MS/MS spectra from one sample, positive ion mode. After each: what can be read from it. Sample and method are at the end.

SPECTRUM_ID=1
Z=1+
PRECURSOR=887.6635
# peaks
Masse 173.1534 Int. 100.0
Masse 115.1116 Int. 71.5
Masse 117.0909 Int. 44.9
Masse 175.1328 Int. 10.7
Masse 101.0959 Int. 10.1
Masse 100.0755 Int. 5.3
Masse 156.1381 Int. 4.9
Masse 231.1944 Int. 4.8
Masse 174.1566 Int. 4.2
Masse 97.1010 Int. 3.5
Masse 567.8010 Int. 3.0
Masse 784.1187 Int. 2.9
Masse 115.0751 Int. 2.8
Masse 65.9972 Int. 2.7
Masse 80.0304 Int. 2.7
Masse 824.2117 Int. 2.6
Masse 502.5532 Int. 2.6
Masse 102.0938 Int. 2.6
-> Best ion formula, uncertain: C46H95O15+. This ion alone may not settle the call. (p = 0.59). tR 8.6 min.
Peaks:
  101.0959 = C6H13O+
  115.1116 = C7H15O+
  117.0909 = C6H13O2+
  173.1534 = C10H21O2+
  175.1328 = C9H19O3+
  231.1944 = C13H27O3+

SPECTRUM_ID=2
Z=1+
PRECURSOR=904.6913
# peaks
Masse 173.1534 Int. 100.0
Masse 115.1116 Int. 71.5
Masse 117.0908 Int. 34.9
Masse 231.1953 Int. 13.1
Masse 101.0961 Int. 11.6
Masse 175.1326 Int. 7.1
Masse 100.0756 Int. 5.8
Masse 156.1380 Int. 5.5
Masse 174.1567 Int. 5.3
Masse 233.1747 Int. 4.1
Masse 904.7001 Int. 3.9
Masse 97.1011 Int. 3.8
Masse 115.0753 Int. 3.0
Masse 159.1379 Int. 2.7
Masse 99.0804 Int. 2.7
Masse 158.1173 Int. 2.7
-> Best ion formula, uncertain: C46H98NO15+. Class: Organooxygen compounds. (p = 0.66). tR 8.6 min.
Peaks:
  101.0961 = C6H13O+
  115.1116 = C7H15O+
  117.0908 = C6H13O2+
  156.1380 = C9H18NO+
  173.1534 = C10H21O2+
  175.1326 = C9H19O3+
  231.1953 = C13H27O3+
  233.1747 = C12H25O4+
  904.7001 = C46H98NO15+ (precursor)
Ranked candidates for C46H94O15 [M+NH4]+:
  CCCCOCC(C)OCC(C)OCC(C)OCC(C)OCC(C)OCC(C)OCC(C)OCC(C)OCC(C)OCC(C)OCC(C)OCC(C)OCC(C)OCC(C)O (0.43)
  CCCCOC(C)COC(C)COC(C)COC(C)COC(C)COC(C)COC(C)COC(C)COC(C)COC(C)COC(C)COC(C)COC(C)COC(C)CO (0.09)
  none of these (0.48)

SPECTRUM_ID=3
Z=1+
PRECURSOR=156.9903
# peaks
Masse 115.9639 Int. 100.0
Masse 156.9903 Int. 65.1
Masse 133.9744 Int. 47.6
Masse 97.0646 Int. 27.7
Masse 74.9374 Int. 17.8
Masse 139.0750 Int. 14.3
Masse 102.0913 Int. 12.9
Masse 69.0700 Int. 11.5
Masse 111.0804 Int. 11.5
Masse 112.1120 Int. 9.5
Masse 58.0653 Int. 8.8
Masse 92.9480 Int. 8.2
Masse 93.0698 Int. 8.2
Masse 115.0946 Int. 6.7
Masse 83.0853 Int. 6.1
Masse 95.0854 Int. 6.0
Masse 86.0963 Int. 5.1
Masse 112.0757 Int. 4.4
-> Not annotated. tR 8.7 min.

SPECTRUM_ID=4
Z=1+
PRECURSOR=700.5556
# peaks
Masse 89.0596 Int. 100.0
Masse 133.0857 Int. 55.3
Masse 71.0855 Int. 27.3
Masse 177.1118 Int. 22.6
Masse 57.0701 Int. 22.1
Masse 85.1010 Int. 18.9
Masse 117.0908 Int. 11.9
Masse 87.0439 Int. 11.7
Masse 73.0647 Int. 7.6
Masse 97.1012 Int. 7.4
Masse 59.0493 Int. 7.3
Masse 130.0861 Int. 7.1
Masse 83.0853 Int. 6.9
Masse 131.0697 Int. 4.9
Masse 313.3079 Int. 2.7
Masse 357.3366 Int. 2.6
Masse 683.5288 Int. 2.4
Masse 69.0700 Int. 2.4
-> Tentatively CCCCCCCCCCCCCCCCOCCOCCOCCOCCOCCOCCOCCOCCOCCOCCO or a related isomer (C36H74O11, [M+NH4]+). (p = 0.52). tR 8.7 min.
Peaks:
  57.0701 = C4H9+
  59.0493 = C3H7O+
  71.0855 = C5H11+
  73.0647 = C4H9O+
  83.0853 = C6H11+
  85.1010 = C6H13+
  87.0439 = C4H7O2+
  89.0596 = C4H9O2+
  97.1012 = C7H13+
  117.0908 = C6H13O2+
  131.0697 = C6H11O3+
  133.0857 = C6H13O3+
  177.1118 = C8H17O4+
Ranked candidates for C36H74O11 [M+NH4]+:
  CCCCCCCCCCCCCCCCOCCOCCOCCOCCOCCOCCOCCOCCOCCOCCO (0.40)
  none of these (0.60)

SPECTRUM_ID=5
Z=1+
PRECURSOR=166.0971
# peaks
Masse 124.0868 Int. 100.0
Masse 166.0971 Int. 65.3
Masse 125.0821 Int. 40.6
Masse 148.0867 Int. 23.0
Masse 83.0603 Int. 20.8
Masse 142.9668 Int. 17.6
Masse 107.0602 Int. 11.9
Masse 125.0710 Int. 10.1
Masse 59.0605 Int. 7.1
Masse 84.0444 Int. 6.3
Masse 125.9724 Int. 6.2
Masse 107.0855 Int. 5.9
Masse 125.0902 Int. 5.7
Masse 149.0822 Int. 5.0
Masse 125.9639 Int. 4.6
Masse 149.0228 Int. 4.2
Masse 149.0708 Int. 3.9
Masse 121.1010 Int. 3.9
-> C8H12N3O+; most likely C8H11N3O as [M+H]+. No structure assigned. (p = 0.86). tR 8.7 min.
Peaks:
  59.0605 = C2H7N2+
  83.0603 = C4H7N2+ loss of C4H5NO
  84.0444 = C4H6NO+ loss of C4H6N2
  107.0602 = C6H7N2+ loss of C2H5NO
  124.0868 = C6H10N3+ loss of C2H2O
  125.0710 = C6H9N2O+ loss of C2H3N
  148.0867 = C8H10N3+ loss of H2O
  166.0971 = C8H12N3O+ (precursor)
Ranked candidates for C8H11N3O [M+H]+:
  N-(2,5-dimethylpyrimidin-4-yl)acetamide, CC(=O)Nc1nc(C)ncc1C (in silico) (0.09)
  CC(=O)Nc1cnc(C)nc1C (in silico) (0.04)
  CC(=O)Nc1nc(C)cnc1C (in silico) (0.04)
  none of these (0.83)

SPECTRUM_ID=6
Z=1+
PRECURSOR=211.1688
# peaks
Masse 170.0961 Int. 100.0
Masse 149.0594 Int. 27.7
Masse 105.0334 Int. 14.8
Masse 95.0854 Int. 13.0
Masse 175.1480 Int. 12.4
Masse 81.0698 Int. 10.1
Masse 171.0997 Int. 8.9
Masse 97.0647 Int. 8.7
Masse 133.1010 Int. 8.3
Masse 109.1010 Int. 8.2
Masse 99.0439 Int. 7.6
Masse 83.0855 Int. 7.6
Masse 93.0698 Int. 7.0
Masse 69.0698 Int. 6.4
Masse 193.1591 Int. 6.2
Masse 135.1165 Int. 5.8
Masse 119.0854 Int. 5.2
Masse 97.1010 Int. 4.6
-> C13H23O2+; most likely C13H22O2 as [M+H]+. No structure assigned. Much of the strong signal is not assigned to this ion. tR 8.7 min.

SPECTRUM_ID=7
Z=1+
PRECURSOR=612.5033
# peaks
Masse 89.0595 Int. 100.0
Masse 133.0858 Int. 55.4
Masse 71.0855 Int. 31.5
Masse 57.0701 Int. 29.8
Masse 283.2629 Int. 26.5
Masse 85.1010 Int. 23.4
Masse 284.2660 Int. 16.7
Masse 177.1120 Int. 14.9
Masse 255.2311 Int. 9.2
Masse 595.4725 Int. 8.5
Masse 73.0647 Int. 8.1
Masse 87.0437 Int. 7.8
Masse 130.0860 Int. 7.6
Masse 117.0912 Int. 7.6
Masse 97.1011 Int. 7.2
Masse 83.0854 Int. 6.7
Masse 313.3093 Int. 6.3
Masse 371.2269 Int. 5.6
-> Tentatively CCCCCCCCCCCCCCCCOCCOCCOCCOCCOCCOCCOCCOCCO or a related isomer (C32H66O9, [M+NH4]+). Class: Organooxygen compounds. (p = 0.67). tR 8.7 min.
Peaks:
  57.0701 = C4H9+
  71.0855 = C5H11+
  73.0647 = C4H9O+
  83.0854 = C6H11+
  85.1010 = C6H13+
  87.0437 = C4H7O2+
  97.1011 = C7H13+
  117.0912 = C6H13O2+
  255.2311 = C16H31O2+
  283.2629 = C18H35O2+
  313.3093 = C20H41O2+
  371.2269 = C16H35O9+
Ranked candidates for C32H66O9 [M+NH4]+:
  CCCCCCCCCCCCCCCCOCCOCCOCCOCCOCCOCCOCCOCCO (0.67)
  none of these (0.33)

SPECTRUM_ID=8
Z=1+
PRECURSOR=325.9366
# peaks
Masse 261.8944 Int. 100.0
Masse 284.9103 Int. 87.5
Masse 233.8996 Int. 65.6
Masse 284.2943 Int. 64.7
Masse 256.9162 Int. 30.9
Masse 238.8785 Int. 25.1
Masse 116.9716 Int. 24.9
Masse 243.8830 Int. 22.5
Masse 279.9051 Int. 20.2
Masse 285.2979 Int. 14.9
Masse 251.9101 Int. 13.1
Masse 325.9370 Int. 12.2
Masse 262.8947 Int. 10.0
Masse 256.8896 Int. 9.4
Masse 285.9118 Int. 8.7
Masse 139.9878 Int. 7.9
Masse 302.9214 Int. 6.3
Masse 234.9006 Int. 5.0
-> Likely inorganic or metal-containing ion. (p = 0.80). tR 8.7 min.

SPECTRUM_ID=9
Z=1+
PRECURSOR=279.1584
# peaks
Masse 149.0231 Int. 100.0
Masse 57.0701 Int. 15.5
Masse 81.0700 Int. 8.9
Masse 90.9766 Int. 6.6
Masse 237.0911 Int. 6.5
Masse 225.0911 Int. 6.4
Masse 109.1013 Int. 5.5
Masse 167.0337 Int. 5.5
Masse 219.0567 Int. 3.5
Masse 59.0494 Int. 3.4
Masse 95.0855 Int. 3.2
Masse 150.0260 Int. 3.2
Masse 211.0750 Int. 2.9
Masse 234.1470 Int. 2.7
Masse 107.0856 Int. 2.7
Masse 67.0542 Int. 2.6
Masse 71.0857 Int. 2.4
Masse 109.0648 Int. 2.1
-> Tentatively Dibutyl phthalate, CCCCOC(=O)c1ccccc1C(=O)OCCCC or a related isomer (C16H22O4, [M+H]+). (p = 0.64). tR 8.8 min.
Peaks:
  57.0701 = C4H9+
  81.0700 = C6H9+
  109.1013 = C8H13+
  149.0231 = C8H5O3+
  167.0337 = C8H7O4+
Ranked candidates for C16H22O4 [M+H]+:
  Dibutyl phthalate, CCCCOC(=O)c1ccccc1C(=O)OCCCC (0.64)
  Diisobutyl phthalate, CC(C)COC(=O)c1ccccc1C(=O)OCC(C)C (0.08)
  none of these (0.28)

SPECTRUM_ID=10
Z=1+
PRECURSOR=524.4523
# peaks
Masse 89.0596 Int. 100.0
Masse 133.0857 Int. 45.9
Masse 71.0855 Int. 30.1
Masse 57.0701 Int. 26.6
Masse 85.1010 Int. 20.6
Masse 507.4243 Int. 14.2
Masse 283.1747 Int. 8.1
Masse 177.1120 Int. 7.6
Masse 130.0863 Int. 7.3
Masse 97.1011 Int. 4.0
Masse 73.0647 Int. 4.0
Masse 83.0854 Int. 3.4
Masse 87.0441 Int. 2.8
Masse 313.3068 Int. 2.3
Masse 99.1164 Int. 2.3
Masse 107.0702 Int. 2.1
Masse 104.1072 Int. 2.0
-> Tentatively CCCCCCCCCCCCCCCCOCCOCCOCCOCCOCCOCCO or a related isomer (C28H58O7, [M+NH4]+). Class: Organooxygen compounds. (p = 0.66). tR 8.8 min.
Peaks:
  57.0701 = C4H9+
  71.0855 = C5H11+
  85.1010 = C6H13+
  97.1011 = C7H13+
  283.1747 = C12H27O7+
  507.4243 = C28H59O7+ loss of NH3
Ranked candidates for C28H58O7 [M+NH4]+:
  CCCCCCCCCCCCCCCCOCCOCCOCCOCCOCCOCCO (0.66)
  none of these (0.34)

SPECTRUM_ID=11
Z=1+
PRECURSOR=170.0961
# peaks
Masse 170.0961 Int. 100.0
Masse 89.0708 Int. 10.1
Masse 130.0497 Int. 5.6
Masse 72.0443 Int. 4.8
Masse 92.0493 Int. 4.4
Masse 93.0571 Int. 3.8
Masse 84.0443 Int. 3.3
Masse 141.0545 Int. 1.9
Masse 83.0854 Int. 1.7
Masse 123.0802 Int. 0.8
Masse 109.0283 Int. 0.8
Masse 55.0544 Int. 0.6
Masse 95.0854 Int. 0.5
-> The ion is C12H12N+. tR 8.8 min.

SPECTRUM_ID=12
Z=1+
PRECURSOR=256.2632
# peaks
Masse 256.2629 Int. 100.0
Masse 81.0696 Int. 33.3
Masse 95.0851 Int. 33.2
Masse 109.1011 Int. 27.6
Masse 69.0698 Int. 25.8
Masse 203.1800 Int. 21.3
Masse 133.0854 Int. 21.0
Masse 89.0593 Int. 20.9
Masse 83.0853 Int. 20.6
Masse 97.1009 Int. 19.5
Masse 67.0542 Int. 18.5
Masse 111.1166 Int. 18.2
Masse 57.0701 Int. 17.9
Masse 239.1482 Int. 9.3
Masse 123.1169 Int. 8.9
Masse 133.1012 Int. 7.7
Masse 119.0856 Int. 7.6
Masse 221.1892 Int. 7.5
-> C16H34NO+; most likely C16H33NO as [M+H]+. No structure assigned. (p = 0.73). tR 8.8 min.
Peaks:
  57.0701 = C4H9+
  67.0542 = C5H7+
  69.0698 = C5H9+
  81.0696 = C6H9+
  83.0853 = C6H11+
  95.0851 = C7H11+
  97.1009 = C7H13+
  109.1011 = C8H13+
  111.1166 = C8H15+
  123.1169 = C9H15+
  256.2629 = C16H34NO+ (precursor)
Ranked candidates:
  Palmitamide, CCCCCCCCCCCCCCCC(N)=O as [M+H]+ (0.30)
  hexadec-9-en-2-one, CCCCCCC=CCCCCCCC(C)=O as [M+NH4]+ (0.03)
  none of these (0.67)

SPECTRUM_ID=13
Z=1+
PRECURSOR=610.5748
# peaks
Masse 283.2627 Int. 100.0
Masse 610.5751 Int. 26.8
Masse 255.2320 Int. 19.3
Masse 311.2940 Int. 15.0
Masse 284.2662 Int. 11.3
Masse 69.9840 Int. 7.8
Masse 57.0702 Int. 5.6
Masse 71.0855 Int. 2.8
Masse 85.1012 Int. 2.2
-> The ion is C38H76NO4+. (p = 1.00). tR 8.8 min.
Peaks:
  57.0702 = C4H9+
  255.2320 = C16H31O2+
  283.2627 = C18H35O2+
  311.2940 = C20H39O2+
  610.5751 = C38H76NO4+ (precursor)
Ranked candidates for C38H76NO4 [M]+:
  bis(2-hexadecanoyloxyethyl)-dimethylazanium, CCCCCCCCCCCCCCCC(=O)OCC[N+](C)(C)CCOC(=O)CCCCCCCCCCCCCCC (0.30)
  none of these (0.70)

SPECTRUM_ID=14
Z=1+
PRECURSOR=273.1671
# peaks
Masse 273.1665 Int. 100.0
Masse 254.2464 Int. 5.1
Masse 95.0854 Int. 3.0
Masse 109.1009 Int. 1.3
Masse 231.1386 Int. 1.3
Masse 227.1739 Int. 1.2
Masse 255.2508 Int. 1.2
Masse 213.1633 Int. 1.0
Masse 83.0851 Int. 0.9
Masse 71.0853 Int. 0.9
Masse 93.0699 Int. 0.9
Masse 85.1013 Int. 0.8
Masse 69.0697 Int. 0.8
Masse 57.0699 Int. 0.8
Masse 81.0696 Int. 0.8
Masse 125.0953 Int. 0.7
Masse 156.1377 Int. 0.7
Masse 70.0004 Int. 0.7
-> Low-mass fragments fit 156.1377 C9H18NO+, 109.1009 C8H13+, 95.0854 C7H11+, 93.0699 C7H9+, 85.1013 C6H13+, 83.0851 C6H11+, 81.0696 C6H9+, 71.0853 C5H11+, 69.0697 C5H9+, 57.0699 C4H9+. tR 8.8 min.

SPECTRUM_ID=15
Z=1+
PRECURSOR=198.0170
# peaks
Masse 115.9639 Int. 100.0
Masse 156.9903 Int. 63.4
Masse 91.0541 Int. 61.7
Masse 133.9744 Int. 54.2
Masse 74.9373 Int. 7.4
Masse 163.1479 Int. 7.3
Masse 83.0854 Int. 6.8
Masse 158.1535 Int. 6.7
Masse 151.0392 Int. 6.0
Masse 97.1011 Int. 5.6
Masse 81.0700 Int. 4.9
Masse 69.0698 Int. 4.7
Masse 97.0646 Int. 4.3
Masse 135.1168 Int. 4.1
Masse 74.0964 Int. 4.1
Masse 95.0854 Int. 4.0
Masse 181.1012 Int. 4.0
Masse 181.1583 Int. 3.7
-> No confident match or formula. tR 8.8 min.

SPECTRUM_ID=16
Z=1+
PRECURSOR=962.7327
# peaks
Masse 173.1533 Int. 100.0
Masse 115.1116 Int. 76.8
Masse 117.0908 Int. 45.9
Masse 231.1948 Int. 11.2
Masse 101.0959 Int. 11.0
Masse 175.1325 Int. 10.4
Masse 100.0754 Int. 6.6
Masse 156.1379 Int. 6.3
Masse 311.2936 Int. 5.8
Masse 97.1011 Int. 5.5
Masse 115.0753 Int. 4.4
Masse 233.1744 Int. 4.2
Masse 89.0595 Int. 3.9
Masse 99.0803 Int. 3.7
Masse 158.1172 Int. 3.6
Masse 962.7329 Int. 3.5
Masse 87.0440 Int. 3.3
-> Best ion formula, uncertain: C49H104NO16+. (p = 0.50). tR 8.8 min.
Peaks:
  97.1011 = C7H13+
  101.0959 = C6H13O+
  115.0753 = C6H11O2+
  115.1116 = C7H15O+
  117.0908 = C6H13O2+
  156.1379 = C9H18NO+
  173.1533 = C10H21O2+
  175.1325 = C9H19O3+
  231.1948 = C13H27O3+
  233.1744 = C12H25O4+
  311.2936 = C20H39O2+
  962.7329 = C49H104NO16+ (precursor)
Ranked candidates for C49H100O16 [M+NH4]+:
  CCCCOCC(C)OCC(C)OCC(C)OCC(C)OCC(C)OCC(C)OCC(C)OCC(C)OCC(C)OCC(C)OCC(C)OCC(C)OCC(C)OCC(C)OCC(C)O (in silico) (0.13)
  none of these (0.87)

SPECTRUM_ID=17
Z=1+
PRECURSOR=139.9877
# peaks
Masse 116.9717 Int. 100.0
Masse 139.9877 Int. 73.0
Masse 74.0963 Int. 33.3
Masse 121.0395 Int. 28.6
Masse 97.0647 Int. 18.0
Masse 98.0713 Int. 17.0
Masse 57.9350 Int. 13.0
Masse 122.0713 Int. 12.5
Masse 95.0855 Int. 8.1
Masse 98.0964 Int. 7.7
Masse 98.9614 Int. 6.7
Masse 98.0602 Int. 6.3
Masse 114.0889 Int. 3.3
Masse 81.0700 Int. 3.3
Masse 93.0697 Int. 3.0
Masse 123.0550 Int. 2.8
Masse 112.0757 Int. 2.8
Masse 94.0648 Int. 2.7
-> Likely inorganic or metal-containing ion. This scan alone may not settle the call. (p = 0.78). tR 8.8 min.

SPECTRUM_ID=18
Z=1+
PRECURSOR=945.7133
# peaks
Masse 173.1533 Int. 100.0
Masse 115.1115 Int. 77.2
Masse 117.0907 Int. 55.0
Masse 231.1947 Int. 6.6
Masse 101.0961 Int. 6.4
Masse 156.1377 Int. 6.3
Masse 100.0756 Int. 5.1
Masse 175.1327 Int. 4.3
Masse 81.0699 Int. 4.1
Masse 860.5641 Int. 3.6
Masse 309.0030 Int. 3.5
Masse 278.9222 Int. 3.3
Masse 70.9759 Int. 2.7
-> Low-mass fragments fit 173.1533 C10H21O2+, 156.1377 C9H18NO+, 117.0907 C6H13O2+, 115.1115 C7H15O+, 101.0961 C6H13O+, 100.0756 C5H10NO+. tR 8.8 min.

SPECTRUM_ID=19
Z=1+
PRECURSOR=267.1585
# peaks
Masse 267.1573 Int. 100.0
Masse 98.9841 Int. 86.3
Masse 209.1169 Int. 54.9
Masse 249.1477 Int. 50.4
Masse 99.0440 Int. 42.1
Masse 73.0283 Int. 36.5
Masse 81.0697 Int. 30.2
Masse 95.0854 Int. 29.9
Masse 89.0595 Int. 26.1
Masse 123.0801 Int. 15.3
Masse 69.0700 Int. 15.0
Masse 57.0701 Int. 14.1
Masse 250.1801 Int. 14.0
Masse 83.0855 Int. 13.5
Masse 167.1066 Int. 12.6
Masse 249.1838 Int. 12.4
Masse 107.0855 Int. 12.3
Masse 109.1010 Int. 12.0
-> The ion is C15H23O4+. This scan alone may not settle the call. (p = 0.97). tR 8.8 min.
Peaks:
  57.0701 = C4H9+
  69.0700 = C5H9+
  73.0283 = C3H5O2+
  81.0697 = C6H9+
  83.0855 = C6H11+
  95.0854 = C7H11+
  99.0440 = C5H7O2+
  107.0855 = C8H11+
  109.1010 = C8H13+
  123.0801 = C8H11O+
  167.1066 = C10H15O2+
  209.1169 = C12H17O3+ loss of C3H6O
  249.1477 = C15H21O3+ loss of H2O
  267.1573 = C15H23O4+ (precursor)
Ranked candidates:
  CC1=COC2OC3(C)CCC4C(C)CCC1C24OO3 as [M+H]+ (0.05)
  Dihydroartemisinin, CC1CCC2C(C)C(O)OC3OC4(C)CCC1C32OO4 as [M+H-H2O]+ (0.05)
  none of these (0.90)

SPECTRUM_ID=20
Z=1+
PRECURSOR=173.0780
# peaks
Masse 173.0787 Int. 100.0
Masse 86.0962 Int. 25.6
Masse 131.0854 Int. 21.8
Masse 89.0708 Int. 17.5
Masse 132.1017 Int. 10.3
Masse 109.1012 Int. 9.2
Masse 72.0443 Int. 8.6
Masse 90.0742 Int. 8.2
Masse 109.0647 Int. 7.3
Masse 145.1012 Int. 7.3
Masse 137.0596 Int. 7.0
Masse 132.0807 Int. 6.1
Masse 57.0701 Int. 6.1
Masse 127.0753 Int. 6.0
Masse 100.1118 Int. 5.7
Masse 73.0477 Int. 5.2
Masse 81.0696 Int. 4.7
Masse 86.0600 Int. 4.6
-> Low-mass fragments fit 57.0701 C4H9+. tR 8.9 min.

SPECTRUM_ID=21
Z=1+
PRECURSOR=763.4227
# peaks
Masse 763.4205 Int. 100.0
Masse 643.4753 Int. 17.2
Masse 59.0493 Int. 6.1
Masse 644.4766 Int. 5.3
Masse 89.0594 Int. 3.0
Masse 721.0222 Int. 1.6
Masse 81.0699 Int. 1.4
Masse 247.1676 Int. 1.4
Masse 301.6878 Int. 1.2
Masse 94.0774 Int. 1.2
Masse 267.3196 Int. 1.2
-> Low-mass fragments fit 89.0594 C4H9O2+, 81.0699 C6H9+, 59.0493 C3H7O+. Commonly read as 89.0594 (polyethylene glycol unit), though other structures fit. tR 8.9 min.

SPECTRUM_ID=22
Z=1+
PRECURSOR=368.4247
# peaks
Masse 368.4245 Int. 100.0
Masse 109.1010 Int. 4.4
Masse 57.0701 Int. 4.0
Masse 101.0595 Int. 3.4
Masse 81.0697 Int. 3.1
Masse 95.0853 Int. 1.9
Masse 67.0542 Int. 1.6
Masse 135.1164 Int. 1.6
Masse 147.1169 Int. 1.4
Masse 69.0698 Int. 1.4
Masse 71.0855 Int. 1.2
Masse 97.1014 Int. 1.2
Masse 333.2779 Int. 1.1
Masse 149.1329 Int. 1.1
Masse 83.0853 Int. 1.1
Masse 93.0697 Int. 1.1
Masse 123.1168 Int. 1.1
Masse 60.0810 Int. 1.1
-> Low-mass fragments fit 149.1329 C11H17+, 147.1169 C11H15+, 135.1164 C10H15+, 123.1168 C9H15+, 109.1010 C8H13+, 101.0595 C5H9O2+, 97.1014 C7H13+, 95.0853 C7H11+, 93.0697 C7H9+, 83.0853 C6H11+, 81.0697 C6H9+, 71.0855 C5H11+, 69.0698 C5H9+, 67.0542 C5H7+, 60.0810 C3H10N+, 57.0701 C4H9+. tR 8.9 min.

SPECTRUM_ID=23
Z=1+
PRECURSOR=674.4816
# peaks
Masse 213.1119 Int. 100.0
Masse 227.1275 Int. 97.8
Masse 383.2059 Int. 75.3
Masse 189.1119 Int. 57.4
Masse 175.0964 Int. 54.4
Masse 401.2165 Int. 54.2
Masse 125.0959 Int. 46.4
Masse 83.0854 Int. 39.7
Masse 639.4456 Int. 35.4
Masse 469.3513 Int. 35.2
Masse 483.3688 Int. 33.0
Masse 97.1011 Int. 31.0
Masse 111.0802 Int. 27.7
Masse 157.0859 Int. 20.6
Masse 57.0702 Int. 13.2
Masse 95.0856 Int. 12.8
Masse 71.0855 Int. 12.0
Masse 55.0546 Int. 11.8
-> Best ion formula, uncertain: C36H68NO10+. tR 8.9 min.
Peaks:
  55.0546 = C4H7+
  57.0702 = C4H9+
  71.0855 = C5H11+
  83.0854 = C6H11+
  95.0856 = C7H11+
  97.1011 = C7H13+
  111.0802 = C7H11O+
  125.0959 = C8H13O+
  157.0859 = C8H13O3+
  175.0964 = C8H15O4+
  189.1119 = C9H17O4+
  213.1119 = C11H17O4+
  227.1275 = C12H19O4+
  401.2165 = C20H33O8+
  469.3513 = C27H49O6+
  483.3688 = C28H51O6+
  639.4456 = C36H63O9+ loss of H2O + NH3

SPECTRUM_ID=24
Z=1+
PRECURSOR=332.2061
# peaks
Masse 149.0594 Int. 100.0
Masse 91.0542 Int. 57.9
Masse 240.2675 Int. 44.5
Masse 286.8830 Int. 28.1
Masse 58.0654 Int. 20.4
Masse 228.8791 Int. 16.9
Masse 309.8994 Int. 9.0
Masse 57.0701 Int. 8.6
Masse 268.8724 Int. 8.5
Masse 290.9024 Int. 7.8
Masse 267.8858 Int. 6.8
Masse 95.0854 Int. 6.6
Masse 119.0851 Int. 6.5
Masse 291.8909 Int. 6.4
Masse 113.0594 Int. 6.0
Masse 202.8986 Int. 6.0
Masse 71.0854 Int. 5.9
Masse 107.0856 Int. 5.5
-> Best ion formula, uncertain: C16H30NO6+. The call may need more than this one scan. (p = 0.64). tR 8.9 min.
Peaks:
  57.0701 = C4H9+
  58.0654 = C3H8N+
  71.0854 = C5H11+
  91.0542 = C7H7+
  95.0854 = C7H11+
  107.0856 = C8H11+
  113.0594 = C6H9O2+
  119.0851 = C9H11+
  149.0594 = C9H9O2+

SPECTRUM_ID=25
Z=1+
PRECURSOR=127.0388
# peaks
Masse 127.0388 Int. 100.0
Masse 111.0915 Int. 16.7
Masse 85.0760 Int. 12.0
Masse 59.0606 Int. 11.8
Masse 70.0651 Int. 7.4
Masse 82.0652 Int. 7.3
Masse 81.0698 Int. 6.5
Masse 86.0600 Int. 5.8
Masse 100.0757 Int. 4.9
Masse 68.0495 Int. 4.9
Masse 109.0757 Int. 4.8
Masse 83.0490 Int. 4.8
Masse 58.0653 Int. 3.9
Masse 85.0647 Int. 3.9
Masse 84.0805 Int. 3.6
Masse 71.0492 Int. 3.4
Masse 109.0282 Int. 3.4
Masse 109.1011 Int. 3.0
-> Losses from the precursor: H2O to 109.0282, CO2 to 83.0490. Low-mass fragments fit 109.0282 C6H5O2+, 83.0490 C5H7O+, 71.0492 C4H7O+. tR 8.9 min.

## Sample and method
Source given for the study: built environment
Acquired on: Q Exactive
This injection: extract: 50% ethanol; surface location: floor_lab; material: linoleum surface swab; setting: research building; method: C18 positive ESI Q Exactive Plus
Project: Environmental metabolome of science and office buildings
